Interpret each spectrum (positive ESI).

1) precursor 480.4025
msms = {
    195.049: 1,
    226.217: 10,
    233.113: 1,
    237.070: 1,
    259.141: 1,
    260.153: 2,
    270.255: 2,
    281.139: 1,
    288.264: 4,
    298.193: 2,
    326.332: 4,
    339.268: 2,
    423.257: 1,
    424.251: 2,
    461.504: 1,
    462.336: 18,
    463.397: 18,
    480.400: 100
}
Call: Best ion formula, uncertain: C29H54NO4+. This scan alone may not settle the call. RT 24.9 min.
Assigned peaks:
226.217: C14H28NO+
480.400: C29H54NO4+ precursor

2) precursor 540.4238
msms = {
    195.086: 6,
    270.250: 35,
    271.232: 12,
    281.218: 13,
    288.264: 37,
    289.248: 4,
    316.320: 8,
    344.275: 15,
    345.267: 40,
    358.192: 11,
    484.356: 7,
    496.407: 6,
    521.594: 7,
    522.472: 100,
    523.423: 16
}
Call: Best ion formula, uncertain: C31H58NO6+. This scan alone may not settle the call. RT 24.9 min.

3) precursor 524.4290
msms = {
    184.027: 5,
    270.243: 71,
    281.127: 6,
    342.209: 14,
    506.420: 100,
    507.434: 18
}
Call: Best ion formula, uncertain: C31H58NO5+. This scan alone may not settle the call. RT 24.8 min.
Assigned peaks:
270.243: C16H32NO2+
506.420: C31H56NO4+

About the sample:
Organism: Homo sapiens
Instrument: LTQ Orbitrap Velos
Preparation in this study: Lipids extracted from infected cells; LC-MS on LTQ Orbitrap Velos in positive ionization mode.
Material: cells
Method: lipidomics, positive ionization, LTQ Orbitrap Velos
Time: 60 h post-infection
Strain: 2B4
Treatment: mock infection
Dose: MOI 5
Study: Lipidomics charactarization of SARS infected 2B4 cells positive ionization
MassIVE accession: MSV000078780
